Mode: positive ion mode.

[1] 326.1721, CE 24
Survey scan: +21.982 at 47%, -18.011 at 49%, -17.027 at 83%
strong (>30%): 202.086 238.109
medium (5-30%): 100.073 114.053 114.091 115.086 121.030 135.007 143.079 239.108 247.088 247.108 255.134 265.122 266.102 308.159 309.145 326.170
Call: Neutral losses: NH3 to 309.145. Fragments with one fitting formula: 115.086 C5H11N2O+, 114.091 C6H12NO+, 114.053 C5H8NO2+. Elutes at 16.2 min.

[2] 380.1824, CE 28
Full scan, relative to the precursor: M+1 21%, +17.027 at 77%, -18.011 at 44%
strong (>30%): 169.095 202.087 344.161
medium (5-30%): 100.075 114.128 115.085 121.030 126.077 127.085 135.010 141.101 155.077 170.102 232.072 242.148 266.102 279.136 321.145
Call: Ranked ion formulas (unconfirmed): C15H30N3O6S+ (score 0.74, explains 77%). If right, neutral C15H29N3O6S, [M+H]+. Under C15H30N3O6S+: main product ions: 344.161 C15H26N3O4S+, 321.145 C13H25N2O5S+, 242.148 C11H20N3O3+, 232.072 C8H14N3O3S+, 202.087 C9H16NO2S+, 169.095 C8H13N2O2+, 141.101 C7H13N2O+, 135.010 C4H7O3S+, 127.085 C6H11N2O+, 121.030 C4H9O2S+, 115.085 C5H11N2O+, 114.128 C7H16N+, 100.075 C5H10NO+. Neutral losses: 2 H2O to 344.161. Elutes at 16.2 min.

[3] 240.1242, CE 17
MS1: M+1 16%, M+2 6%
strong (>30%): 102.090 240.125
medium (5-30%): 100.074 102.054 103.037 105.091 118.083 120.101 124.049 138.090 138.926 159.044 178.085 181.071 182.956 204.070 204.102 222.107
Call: Fragments with one fitting formula: 120.101 C5H14NO2+. Elutes at 16.3 min.

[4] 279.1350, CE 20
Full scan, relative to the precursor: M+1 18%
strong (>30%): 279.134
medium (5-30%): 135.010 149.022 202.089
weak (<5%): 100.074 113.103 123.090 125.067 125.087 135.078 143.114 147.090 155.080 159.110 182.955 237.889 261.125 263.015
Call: Neutral losses: H2O to 261.125. Fragments with one fitting formula: 147.090 C9H11N2+, 100.074 C5H10NO+. Elutes at 16.3 min.

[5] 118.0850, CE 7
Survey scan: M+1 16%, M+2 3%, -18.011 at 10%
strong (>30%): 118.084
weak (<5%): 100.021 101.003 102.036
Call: Ion formula probably C5H12NO2+. This scan alone may not settle the call. Elutes at 16.3 min.

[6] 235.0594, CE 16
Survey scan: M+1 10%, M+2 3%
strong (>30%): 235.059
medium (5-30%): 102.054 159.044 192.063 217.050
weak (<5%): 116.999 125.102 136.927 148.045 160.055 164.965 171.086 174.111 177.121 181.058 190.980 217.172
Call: Fragments with one fitting formula: 171.086 C6H11N4O2+, 102.054 C4H8NO2+. Elutes at 16.4 min.

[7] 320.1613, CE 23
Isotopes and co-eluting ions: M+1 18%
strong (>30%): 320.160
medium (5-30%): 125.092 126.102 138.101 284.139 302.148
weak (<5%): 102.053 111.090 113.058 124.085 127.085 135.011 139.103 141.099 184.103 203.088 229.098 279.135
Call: Neutral losses: 2 H2O to 284.139. Fragments with one fitting formula: 138.101 C7H12N3+. Elutes at 16.4 min.

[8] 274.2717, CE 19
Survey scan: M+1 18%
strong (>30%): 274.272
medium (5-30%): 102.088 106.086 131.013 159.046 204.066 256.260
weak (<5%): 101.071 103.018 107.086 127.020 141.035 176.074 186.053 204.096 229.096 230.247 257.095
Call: Likely formula C16H35NO2 ([M+H]+, ion C16H36NO2+). Elutes at 16.4 min.

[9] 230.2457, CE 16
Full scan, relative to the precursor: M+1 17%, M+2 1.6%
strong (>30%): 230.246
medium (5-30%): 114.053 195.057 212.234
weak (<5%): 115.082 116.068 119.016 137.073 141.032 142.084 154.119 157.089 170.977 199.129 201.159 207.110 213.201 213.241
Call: Ion formula probably C14H32NO+. Elutes at 16.4 min.

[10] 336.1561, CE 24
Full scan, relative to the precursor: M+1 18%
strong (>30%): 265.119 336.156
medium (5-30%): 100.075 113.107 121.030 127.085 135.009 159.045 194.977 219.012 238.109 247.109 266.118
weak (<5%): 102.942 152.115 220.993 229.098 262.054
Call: Ranked ion formulas (unconfirmed): C13H26N3O5S+ (score 0.24, explains 60%). Fragments with one fitting formula: 113.107 C6H13N2+, 100.075 C5H10NO+. Elutes at 16.5 min.

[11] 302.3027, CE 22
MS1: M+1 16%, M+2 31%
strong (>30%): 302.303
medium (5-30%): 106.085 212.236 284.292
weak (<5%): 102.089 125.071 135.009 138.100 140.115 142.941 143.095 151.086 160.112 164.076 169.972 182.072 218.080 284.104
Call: Composition C18H40NO2+; not identified further. Elutes at 16.5 min.

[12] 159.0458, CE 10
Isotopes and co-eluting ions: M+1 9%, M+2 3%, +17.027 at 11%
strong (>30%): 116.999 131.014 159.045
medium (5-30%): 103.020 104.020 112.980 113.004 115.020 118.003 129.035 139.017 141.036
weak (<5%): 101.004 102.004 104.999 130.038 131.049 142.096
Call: Neutral losses: C2H4 to 131.014, CH2O to 129.035, C3H6 to 116.999, C2H6O to 113.004. Elutes at 16.5 min.

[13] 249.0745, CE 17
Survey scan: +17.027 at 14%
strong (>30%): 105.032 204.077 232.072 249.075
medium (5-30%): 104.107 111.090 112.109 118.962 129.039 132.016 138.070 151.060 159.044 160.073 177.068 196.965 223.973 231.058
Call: Fragments with one fitting formula: 111.090 C6H11N2+. Elutes at 16.5 min.

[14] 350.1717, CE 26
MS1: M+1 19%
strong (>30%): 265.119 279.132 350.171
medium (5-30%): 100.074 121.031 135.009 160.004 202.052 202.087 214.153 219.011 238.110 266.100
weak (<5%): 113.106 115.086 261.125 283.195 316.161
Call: Fragments with one fitting formula: 115.086 C5H11N2O+, 113.106 C6H13N2+, 100.074 C5H10NO+. Elutes at 16.5 min.

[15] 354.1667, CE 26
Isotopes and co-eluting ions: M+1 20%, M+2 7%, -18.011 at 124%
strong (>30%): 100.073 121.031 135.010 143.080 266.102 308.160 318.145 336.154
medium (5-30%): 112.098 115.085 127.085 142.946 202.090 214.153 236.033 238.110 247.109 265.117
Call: Neutral losses: 2 H2O to 318.145. Fragments with one fitting formula: 143.080 C6H11N2O2+. Elutes at 16.5 min.

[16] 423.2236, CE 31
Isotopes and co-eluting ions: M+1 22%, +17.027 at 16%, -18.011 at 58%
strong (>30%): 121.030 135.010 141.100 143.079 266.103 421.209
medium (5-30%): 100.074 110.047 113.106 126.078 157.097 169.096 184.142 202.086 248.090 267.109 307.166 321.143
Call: Fragments with one fitting formula: 169.096 C8H13N2O2+, 113.106 C6H13N2+. Elutes at 16.6 min.

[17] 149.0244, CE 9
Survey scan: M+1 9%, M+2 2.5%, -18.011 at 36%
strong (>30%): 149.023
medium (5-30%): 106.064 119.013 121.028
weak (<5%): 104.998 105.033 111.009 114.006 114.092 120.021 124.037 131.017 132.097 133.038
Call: Neutral losses: CO to 121.028, CH2O to 119.013. Elutes at 16.6 min.

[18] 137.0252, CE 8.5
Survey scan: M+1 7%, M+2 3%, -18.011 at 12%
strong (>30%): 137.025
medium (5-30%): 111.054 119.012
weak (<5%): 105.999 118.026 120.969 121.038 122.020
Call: Ion formula probably C4H9O3S+. This scan alone may not settle the call. Elutes at 16.6 min.

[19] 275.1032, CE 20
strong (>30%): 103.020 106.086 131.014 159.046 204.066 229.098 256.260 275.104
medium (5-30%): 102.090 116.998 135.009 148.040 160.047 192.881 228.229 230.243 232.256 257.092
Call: Neutral losses: H2O to 257.092, CH2O2 to 229.098. Fragments with one fitting formula: 106.086 C4H12NO2+. Elutes at 16.6 min.

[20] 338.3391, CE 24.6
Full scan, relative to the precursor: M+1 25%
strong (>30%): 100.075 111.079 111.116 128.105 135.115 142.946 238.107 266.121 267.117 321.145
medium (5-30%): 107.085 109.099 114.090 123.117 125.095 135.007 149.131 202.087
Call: Composition C22H44NO+; not identified further. Elutes at 16.6 min.

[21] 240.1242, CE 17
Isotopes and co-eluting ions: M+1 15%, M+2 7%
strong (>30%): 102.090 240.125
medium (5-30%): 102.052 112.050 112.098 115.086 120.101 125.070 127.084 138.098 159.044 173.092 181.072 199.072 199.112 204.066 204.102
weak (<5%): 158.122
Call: Fragments with one fitting formula: 120.101 C5H14NO2+. Elutes at 16.6 min.

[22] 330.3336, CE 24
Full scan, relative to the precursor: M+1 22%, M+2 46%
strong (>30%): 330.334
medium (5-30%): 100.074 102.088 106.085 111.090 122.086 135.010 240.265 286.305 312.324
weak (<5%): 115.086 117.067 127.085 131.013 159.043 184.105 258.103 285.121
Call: Ion formula probably C20H44NO2+. Elutes at 16.6 min.

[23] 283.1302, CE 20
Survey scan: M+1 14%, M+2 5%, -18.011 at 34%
strong (>30%): 100.075 [C5H10NO+] 101.070 [C4H9N2O+] 117.101 [C5H13N2O+] 128.068 135.008 176.071 202.087 [C9H16NO2S+ (loss of CH7NO3)] 229.097 247.108 [C10H19N2O3S+ (loss of 2 H2O)] 266.104 [C10H20NO5S+ (loss of NH3)] 283.131 [C10H23N2O5S+ (precursor)]
medium (5-30%): 102.055 [C4H8NO2+] 119.013 121.030 [C4H9O2S+] 145.096 [C6H13N2O2+] 212.092 238.104 265.117
Call: Likely formula C10H22N2O5S ([M+H]+, ion C10H23N2O5S+). Elutes at 16.7 min.

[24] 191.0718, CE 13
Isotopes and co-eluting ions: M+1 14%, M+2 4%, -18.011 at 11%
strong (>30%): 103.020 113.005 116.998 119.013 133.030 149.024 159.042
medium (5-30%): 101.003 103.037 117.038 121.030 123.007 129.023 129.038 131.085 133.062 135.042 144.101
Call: Neutral losses: C3H6 to 149.024. Elutes at 16.7 min.

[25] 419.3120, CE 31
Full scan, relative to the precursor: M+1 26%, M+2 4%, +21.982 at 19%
strong (>30%): 108.043 149.022 [C8H5O3+]
medium (5-30%): 113.105 135.010 143.080 150.026 155.080 198.120
weak (<5%): 100.076 119.084 [C9H11+] 125.102 129.051 129.101 153.031 196.032 279.071 334.176 400.060
Call: Ion formula probably C26H43O4+. Class: Benzene and substituted derivatives. Elutes at 16.7 min.

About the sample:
Sample origin: Homo sapiens
Mass spectrometer: Agilent 6550 QTOF
Sample metadata: material: follicular fluid; method: HILIC positive mode; sample source: Follicular fluid; fertility status: Control
Title: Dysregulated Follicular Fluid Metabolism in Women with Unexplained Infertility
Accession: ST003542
